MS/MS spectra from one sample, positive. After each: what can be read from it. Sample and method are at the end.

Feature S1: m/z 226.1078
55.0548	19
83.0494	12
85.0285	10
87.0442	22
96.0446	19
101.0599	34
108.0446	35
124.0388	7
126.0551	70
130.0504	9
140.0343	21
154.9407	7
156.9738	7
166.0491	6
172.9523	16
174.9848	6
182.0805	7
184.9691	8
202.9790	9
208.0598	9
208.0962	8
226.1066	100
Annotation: C11H16NO4+; most likely C11H15NO4 as [M+H]+. No structure assigned. RT 20 s.
Peak formulas, by exact mass: 226.1066: C11H16NO4+ precursor | 208.0962: C11H14NO3+ (loss of H2O) | 182.0805: C9H12NO3+ (loss of C2H4O) | 166.0491: C8H8NO3+ (loss of C3H8O) | 140.0343: C6H6NO3+ (loss of C5H10O) | 130.0504: C5H8NO3+ (loss of C6H8O) | 126.0551: C6H8NO2+ | 124.0388: C6H6NO2+ | 108.0446: C6H6NO+ | 101.0599: C5H9O2+ | 96.0446: C5H6NO+ | 87.0442: C4H7O2+ | 85.0285: C4H5O2+ | 83.0494: C5H7O+ | 55.0548: C4H7+

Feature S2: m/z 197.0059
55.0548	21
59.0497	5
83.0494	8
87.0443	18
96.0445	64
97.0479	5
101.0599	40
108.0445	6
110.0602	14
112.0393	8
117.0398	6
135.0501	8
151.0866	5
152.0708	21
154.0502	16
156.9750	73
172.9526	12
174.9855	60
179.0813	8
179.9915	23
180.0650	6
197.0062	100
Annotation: Ion formula C6H6NaO6+; adduct and structure open. This ion alone may not settle the call. RT 20 s.

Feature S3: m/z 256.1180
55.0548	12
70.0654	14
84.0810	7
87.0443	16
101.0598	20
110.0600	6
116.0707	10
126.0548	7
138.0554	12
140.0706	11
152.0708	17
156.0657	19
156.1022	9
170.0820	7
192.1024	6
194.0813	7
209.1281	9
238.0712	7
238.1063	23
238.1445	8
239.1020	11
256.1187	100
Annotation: C12H18NO5+; most likely C12H17NO5 as [M+H]+. No structure assigned. RT 22 s.
Peak formulas, by exact mass: 256.1187: C12H18NO5+ precursor | 194.0813: C10H12NO3+ (loss of C2H6O2) | 192.1024: C11H14NO2+ (loss of CH2O2 + H2O) | 170.0820: C8H12NO3+ (loss of C4H6O2) | 156.1022: C8H14NO2+ | 156.0657: C7H10NO3+ | 152.0708: C8H10NO2+ | 140.0706: C7H10NO2+ | 138.0554: C7H8NO2+ | 126.0548: C6H8NO2+ | 116.0707: C5H10NO2+ | 110.0600: C6H8NO+ | 101.0598: C5H9O2+ | 87.0443: C4H7O2+ | 84.0810: C5H10N+ | 70.0654: C4H8N+ | 55.0548: C4H7+

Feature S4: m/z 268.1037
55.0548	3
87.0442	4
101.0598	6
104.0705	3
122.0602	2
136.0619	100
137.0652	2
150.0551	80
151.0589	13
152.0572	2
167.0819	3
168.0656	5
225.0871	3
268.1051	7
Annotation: [M+H]+ of C10H13N5O4, probably Adenosine, Nc1ncnc2c1ncn2C1OC(CO)C(O)C1O. Class: Purine nucleosides. RT 23 s.
Peak formulas, by exact mass: 268.1051: C10H14N5O4+ precursor | 168.0656: C8H10NO3+ | 150.0551: C8H8NO2+ | 136.0619: C5H6N5+ protonated adenine | 101.0598: C5H9O2+ | 87.0442: C4H7O2+
Possible structures for C10H13N5O4 [M+H]+ (probability): Adenosine, Nc1ncnc2c1ncn2C1OC(CO)C(O)C1O (75%) | none of these (25%)

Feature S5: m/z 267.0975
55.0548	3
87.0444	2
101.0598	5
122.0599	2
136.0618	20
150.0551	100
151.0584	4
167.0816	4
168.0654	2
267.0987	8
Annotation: Small ions: 136.0618 C5H6N5+, 101.0598 C5H9O2+. Ranked ion formulas (unconfirmed): C12H15N2O5+ 0.27. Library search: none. RT 24 s.

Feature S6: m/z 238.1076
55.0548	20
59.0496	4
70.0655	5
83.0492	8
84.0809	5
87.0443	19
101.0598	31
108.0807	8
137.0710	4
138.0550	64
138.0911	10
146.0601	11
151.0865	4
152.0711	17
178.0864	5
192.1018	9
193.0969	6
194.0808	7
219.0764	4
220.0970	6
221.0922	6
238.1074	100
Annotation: C12H16NO4+; most likely C12H15NO4 as [M+H]+. No structure assigned. RT 24 s.
Peak formulas, by exact mass: 238.1074: C12H16NO4+ precursor | 220.0970: C12H14NO3+ (loss of H2O) | 194.0808: C10H12NO3+ (loss of C2H4O) | 192.1018: C11H14NO2+ (loss of CH2O2) | 178.0864: C10H12NO2+ (loss of C2H4O2) | 152.0711: C8H10NO2+ (loss of C4H6O2) | 146.0601: C9H8NO+ (loss of C3H8O3) | 138.0911: C8H12NO+ | 138.0550: C7H8NO2+ | 108.0807: C7H10N+ | 101.0598: C5H9O2+ | 87.0443: C4H7O2+ | 84.0809: C5H10N+ | 83.0492: C5H7O+ | 70.0655: C4H8N+ | 59.0496: C3H7O+ | 55.0548: C4H7+

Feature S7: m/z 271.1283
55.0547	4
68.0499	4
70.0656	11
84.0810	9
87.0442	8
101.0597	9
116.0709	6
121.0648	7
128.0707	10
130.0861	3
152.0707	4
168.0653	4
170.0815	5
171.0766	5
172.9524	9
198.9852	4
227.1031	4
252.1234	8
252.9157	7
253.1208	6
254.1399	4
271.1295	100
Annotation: C12H19N2O5+; most likely C12H18N2O5 as [M+H]+. No structure assigned. This scan alone may not settle the call. RT 24 s.
Peak formulas, by exact mass: 271.1295: C12H19N2O5+ precursor | 227.1031: C10H15N2O4+ (loss of C2H4O) | 171.0766: C7H11N2O3+ | 170.0815: C8H12NO3+ | 168.0653: C8H10NO3+ | 152.0707: C8H10NO2+ | 130.0861: C6H12NO2+ | 128.0707: C6H10NO2+ | 121.0648: C8H9O+ | 116.0709: C5H10NO2+ | 101.0597: C5H9O2+ | 87.0442: C4H7O2+ | 84.0810: C5H10N+ | 70.0656: C4H8N+ | 68.0499: C4H6N+ | 55.0547: C4H7+

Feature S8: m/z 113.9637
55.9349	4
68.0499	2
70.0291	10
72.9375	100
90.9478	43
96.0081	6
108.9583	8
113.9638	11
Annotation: Probably not a sample metabolite as such: iron adduct ion, FeC2H4NO+. RT 25 s.

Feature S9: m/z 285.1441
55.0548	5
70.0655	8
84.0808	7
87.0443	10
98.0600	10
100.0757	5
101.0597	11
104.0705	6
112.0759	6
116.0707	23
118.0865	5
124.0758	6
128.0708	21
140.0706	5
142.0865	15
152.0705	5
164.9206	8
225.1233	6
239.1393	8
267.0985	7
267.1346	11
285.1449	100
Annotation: Best ion formula, uncertain: C13H21N2O5+. Class: Carboxylic acids and derivatives. This scan alone may not settle the call. RT 25 s.
Peak formulas, by exact mass: 285.1449: C13H21N2O5+ precursor | 267.1346: C13H19N2O4+ (loss of H2O) | 239.1393: C12H19N2O3+ (loss of CH2O2) | 225.1233: C11H17N2O3+ (loss of C2H4O2) | 152.0705: C8H10NO2+ | 142.0865: C7H12NO2+ | 140.0706: C7H10NO2+ | 128.0708: C6H10NO2+ | 124.0758: C7H10NO+ | 118.0865: C5H12NO2+ | 116.0707: C5H10NO2+ | 112.0759: C6H10NO+ | 104.0705: C4H10NO2+ | 101.0597: C5H9O2+ | 100.0757: C5H10NO+ | 98.0600: C5H8NO+ | 87.0443: C4H7O2+ | 84.0808: C5H10N+ | 70.0655: C4H8N+ | 55.0548: C4H7+

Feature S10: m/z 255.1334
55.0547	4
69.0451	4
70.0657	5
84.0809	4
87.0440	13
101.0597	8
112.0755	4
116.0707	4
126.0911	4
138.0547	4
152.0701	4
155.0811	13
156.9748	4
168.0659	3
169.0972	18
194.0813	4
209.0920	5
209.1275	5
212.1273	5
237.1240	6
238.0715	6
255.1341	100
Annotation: Ion formula C12H19N2O4+; adduct and structure open. This scan alone may not settle the call. RT 26 s.
Peak formulas, by exact mass: 255.1341: C12H19N2O4+ precursor | 237.1240: C12H17N2O3+ (loss of H2O) | 209.0920: C10H13N2O3+ (loss of C2H6O) | 194.0813: C10H12NO3+ (loss of C2H7NO) | 169.0972: C8H13N2O2+ (loss of C4H6O2) | 168.0659: C8H10NO3+ (loss of C4H9NO) | 155.0811: C7H11N2O2+ | 152.0701: C8H10NO2+ | 138.0547: C7H8NO2+ | 126.0911: C7H12NO+ | 116.0707: C5H10NO2+ | 112.0755: C6H10NO+ | 101.0597: C5H9O2+ | 87.0440: C4H7O2+ | 84.0809: C5H10N+ | 70.0657: C4H8N+ | 69.0451: C3H5N2+ | 55.0547: C4H7+

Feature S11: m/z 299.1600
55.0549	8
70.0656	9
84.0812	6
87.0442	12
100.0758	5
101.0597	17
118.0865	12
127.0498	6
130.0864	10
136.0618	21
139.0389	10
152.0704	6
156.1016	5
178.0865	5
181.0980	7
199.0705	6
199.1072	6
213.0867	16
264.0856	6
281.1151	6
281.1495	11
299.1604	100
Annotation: Best ion formula, uncertain: C14H23N2O5+. This scan alone may not settle the call. RT 27 s.
Peak formulas, by exact mass: 299.1604: C14H23N2O5+ precursor | 281.1495: C14H21N2O4+ (loss of H2O) | 213.0867: C9H13N2O4+ (loss of C5H10O) | 199.1072: C9H15N2O3+ | 181.0980: C9H13N2O2+ | 178.0865: C10H12NO2+ | 156.1016: C8H14NO2+ | 152.0704: C8H10NO2+ | 139.0389: C7H7O3+ | 130.0864: C6H12NO2+ | 127.0498: C5H7N2O2+ | 118.0865: C5H12NO2+ | 101.0597: C5H9O2+ | 100.0758: C5H10NO+ | 87.0442: C4H7O2+ | 84.0812: C5H10N+ | 70.0656: C4H8N+ | 55.0549: C4H7+

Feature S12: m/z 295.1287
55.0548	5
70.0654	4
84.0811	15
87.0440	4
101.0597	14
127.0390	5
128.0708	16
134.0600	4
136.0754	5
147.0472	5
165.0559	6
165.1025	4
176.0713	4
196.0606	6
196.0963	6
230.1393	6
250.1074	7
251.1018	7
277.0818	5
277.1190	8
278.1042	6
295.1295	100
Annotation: C14H19N2O5+; most likely C14H18N2O5 as [M+H]+. No structure assigned. This scan alone may not settle the call. RT 27 s.
Peak formulas, by exact mass: 295.1295: C14H19N2O5+ precursor | 277.1190: C14H17N2O4+ (loss of H2O) | 250.1074: C13H16NO4+ (loss of CH3NO) | 196.0963: C10H14NO3+ (loss of C4H5NO2) | 196.0606: C9H10NO4+ (loss of C5H9NO) | 176.0713: C10H10NO2+ | 165.1025: C9H13N2O+ | 165.0559: C9H9O3+ | 136.0754: C8H10NO+ | 134.0600: C8H8NO+ | 128.0708: C6H10NO2+ | 127.0390: C6H7O3+ | 101.0597: C5H9O2+ | 87.0440: C4H7O2+ | 84.0811: C5H10N+ | 70.0654: C4H8N+ | 55.0548: C4H7+
Possible structures for C14H18N2O5 [M+H]+ (probability): NC(Cc1ccc(O)c(O)c1)C(=O)N1CCCC1C(=O)O (39%) | O=C(O)C(Cc1ccc(O)c(O)c1)NC(=O)C1CCCN1 (17%) | none of these (44%)

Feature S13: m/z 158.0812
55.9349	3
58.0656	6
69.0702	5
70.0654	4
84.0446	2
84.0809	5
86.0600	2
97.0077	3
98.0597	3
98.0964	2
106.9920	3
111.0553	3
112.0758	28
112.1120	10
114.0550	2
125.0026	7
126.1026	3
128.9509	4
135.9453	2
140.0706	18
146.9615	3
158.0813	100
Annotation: C7H12NO3+; most likely C7H11NO3 as [M+H]+. No structure assigned. RT 27 s.
Peak formulas, by exact mass: 158.0813: C7H12NO3+ precursor | 140.0706: C7H10NO2+ (loss of H2O) | 114.0550: C5H8NO2+ (loss of C2H4O) | 112.0758: C6H10NO+ (loss of CH2O2) | 98.0597: C5H8NO+ (loss of C2H4O2) | 86.0600: C4H8NO+ (loss of C3H4O2) | 84.0809: C5H10N+ (loss of C2H2O3) | 84.0446: C4H6NO+ (loss of C3H6O2) | 70.0654: C4H8N+ (loss of C3H4O3) | 69.0702: C5H9+ (loss of C2H3NO3) | 58.0656: C3H8N+

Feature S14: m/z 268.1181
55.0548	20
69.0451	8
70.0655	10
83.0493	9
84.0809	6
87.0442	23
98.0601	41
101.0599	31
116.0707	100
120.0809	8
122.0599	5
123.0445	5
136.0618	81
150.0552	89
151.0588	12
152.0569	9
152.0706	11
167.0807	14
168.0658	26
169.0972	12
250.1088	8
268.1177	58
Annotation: C13H18NO5+; most likely C13H17NO5 as [M+H]+. No structure assigned. RT 27 s.
Peak formulas, by exact mass: 268.1177: C13H18NO5+ precursor | 168.0658: C8H10NO3+ | 152.0706: C8H10NO2+ | 150.0552: C8H8NO2+ | 123.0445: C7H7O2+ | 122.0599: C7H8NO+ | 120.0809: C8H10N+ | 116.0707: C5H10NO2+ | 101.0599: C5H9O2+ | 98.0601: C5H8NO+ | 87.0442: C4H7O2+ | 84.0809: C5H10N+ | 83.0493: C5H7O+ | 70.0655: C4H8N+ | 55.0548: C4H7+

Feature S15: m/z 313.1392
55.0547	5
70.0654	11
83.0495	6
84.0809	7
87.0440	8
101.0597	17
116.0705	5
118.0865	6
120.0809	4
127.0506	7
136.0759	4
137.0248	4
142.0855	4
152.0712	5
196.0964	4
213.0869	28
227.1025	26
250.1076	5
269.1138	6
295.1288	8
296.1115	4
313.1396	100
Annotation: Best ion formula, uncertain: C14H21N2O6+. This scan alone may not settle the call. RT 28 s.
Peak formulas, by exact mass: 313.1396: C14H21N2O6+ precursor | 295.1288: C14H19N2O5+ (loss of H2O) | 269.1138: C12H17N2O5+ (loss of C2H4O) | 250.1076: C13H16NO4+ (loss of CH5NO2) | 227.1025: C10H15N2O4+ (loss of C4H6O2) | 213.0869: C9H13N2O4+ | 196.0964: C10H14NO3+ | 152.0712: C8H10NO2+ | 142.0855: C7H12NO2+ | 136.0759: C8H10NO+ | 127.0506: C5H7N2O2+ | 120.0809: C8H10N+ | 118.0865: C5H12NO2+ | 116.0705: C5H10NO2+ | 101.0597: C5H9O2+ | 87.0440: C4H7O2+ | 84.0809: C5H10N+ | 83.0495: C5H7O+ | 70.0654: C4H8N+ | 55.0547: C4H7+
Possible structures for C14H20N2O6 [M+H]+ (probability): CC(C)(C)OC(=O)N1CCCC1C(=O)ON1C(=O)CCC1=O (10%) | none of these (90%)

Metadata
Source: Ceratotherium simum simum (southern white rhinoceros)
Acquired on: Q Exactive
Preparation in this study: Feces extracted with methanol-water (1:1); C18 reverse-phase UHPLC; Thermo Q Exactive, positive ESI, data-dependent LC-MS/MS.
Health: healthy
Setting: zoo
Sex: female
Extract: methanol-water (1:1)
Material: feces
Method: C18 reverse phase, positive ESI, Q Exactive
Latitude and longitude as deposited: 32.88 N, 117.23 W
Study: SD Zoo - Rhino fecal samples 2019
Repository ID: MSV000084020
